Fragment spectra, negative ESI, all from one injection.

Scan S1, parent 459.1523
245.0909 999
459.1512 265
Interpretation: Candidate ion formulas, none certain: C21H23N4O8- (75% of fragment height). Elutes at 16.5 min.

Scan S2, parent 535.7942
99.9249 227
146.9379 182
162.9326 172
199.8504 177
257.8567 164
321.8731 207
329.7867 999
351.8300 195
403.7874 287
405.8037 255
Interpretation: Reads as inorganic or metal-containing ion. Elutes at 16.5 min.

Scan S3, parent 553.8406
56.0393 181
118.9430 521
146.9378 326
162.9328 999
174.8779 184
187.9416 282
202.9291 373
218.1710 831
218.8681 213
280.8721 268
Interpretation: Reads as inorganic or metal-containing ion. Elutes at 16.5 min.

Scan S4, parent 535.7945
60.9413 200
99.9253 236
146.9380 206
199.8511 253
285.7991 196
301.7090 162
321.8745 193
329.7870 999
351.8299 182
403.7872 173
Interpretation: Reads as inorganic or metal-containing ion. Elutes at 16.6 min.

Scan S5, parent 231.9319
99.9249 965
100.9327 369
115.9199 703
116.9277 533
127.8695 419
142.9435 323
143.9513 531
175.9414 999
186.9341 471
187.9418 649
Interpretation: Reads as inorganic or metal-containing ion. Elutes at 16.7 min.

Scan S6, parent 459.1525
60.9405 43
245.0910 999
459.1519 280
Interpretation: Candidate ion formulas, none certain: C21H23N4O8- (47% of fragment height). Elutes at 16.8 min.

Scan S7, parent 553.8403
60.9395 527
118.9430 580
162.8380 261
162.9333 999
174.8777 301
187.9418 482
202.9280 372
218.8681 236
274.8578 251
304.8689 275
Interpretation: Reads as inorganic or metal-containing ion. Elutes at 16.9 min.

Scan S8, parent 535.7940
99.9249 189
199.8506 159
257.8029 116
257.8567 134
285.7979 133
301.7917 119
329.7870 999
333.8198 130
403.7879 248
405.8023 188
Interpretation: Reads as inorganic or metal-containing ion. Elutes at 17.0 min.

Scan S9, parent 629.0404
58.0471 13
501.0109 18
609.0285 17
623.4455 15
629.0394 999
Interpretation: Ion formula probably C20H22O21P-. Elutes at 17.1 min.

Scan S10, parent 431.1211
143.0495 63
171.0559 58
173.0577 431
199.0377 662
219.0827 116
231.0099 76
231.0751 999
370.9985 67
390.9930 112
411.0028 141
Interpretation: Candidate ion formulas, none certain: C19H19N4O8- (64% of fragment height). Low-mass fragments fit 173.0577 C6H9N2O4-. Elutes at 17.2 min.

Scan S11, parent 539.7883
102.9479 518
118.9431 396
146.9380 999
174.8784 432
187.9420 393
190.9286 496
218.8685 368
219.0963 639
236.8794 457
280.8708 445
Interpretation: Reads as inorganic or metal-containing ion. Elutes at 17.2 min.

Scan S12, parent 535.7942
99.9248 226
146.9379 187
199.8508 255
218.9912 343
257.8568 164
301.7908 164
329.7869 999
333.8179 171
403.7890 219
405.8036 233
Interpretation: Reads as inorganic or metal-containing ion. Elutes at 17.2 min.

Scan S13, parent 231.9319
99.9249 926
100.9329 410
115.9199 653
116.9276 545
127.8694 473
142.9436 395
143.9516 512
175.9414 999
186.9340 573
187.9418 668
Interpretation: Reads as inorganic or metal-containing ion. Elutes at 17.3 min.

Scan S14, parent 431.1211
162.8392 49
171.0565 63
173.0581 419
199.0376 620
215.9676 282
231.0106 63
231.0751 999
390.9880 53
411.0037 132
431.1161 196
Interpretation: Candidate ion formulas, none certain: C19H19N4O8- (62% of fragment height). Elutes at 17.6 min.

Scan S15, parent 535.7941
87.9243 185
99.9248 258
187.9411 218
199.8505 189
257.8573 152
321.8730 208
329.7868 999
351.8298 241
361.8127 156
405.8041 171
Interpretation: Reads as inorganic or metal-containing ion. Elutes at 17.6 min.

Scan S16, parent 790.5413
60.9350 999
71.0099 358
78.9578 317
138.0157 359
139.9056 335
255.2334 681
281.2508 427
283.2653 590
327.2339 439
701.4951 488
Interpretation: Ion formula probably C45H77NO8P-. Elutes at 18.1 min.

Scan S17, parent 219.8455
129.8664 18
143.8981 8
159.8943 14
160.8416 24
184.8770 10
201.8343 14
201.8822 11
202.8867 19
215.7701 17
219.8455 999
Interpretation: Reads as inorganic or metal-containing ion. Elutes at 18.4 min.

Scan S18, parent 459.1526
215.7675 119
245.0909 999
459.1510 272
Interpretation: Candidate ion formulas, none certain: C21H23N4O8- (47% of fragment height). Elutes at 18.4 min.

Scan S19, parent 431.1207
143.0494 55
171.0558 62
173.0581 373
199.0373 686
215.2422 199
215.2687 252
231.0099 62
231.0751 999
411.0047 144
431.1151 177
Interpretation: Candidate ion formulas, none certain: C19H19N4O8- (54% of fragment height). Elutes at 18.5 min.

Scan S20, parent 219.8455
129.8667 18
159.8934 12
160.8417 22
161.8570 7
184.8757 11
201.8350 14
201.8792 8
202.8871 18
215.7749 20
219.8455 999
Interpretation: Reads as inorganic or metal-containing ion. Elutes at 18.7 min.

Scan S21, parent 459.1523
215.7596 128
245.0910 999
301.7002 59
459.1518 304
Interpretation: Candidate ion formulas, none certain: C21H23N4O8- (45% of fragment height). Elutes at 18.7 min.

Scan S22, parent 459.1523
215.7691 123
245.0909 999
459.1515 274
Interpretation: Candidate ion formulas, none certain: C21H23N4O8- (54% of fragment height). Elutes at 18.9 min.

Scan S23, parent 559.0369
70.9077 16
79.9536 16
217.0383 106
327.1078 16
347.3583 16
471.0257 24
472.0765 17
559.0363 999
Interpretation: Reads as inorganic or metal-containing ion. A better scan would help confirm this. Elutes at 19.0 min.

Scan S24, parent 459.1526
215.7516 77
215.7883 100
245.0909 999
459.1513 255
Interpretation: Candidate ion formulas, none certain: C21H23N4O8- (41% of fragment height). Elutes at 19.5 min.

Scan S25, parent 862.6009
98.0253 272 C4H4NO2-
213.0148 810
219.0082 999 C7H8O6P-
219.0340 557
584.8076 294
Interpretation: Ion formula probably C49H85NO9P-. A better scan would help confirm this. The spectrum may be mixed. Elutes at 19.7 min.

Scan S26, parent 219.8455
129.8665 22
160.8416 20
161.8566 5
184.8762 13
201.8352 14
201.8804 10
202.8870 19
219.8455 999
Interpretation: Reads as inorganic or metal-containing ion. Elutes at 19.7 min.

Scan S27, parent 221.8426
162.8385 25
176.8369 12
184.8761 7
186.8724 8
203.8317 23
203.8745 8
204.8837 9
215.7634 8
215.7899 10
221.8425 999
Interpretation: Reads as inorganic or metal-containing ion. Elutes at 19.7 min.

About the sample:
Organism: Danio rerio
Instrument: Thermo Q Exactive HF-X Orbitrap
Preparation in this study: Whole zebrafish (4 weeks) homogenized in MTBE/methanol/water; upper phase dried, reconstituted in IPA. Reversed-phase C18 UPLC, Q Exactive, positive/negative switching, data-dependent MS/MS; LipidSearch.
Material: muscle
Time: 4 weeks
Genotype: wild type
Method: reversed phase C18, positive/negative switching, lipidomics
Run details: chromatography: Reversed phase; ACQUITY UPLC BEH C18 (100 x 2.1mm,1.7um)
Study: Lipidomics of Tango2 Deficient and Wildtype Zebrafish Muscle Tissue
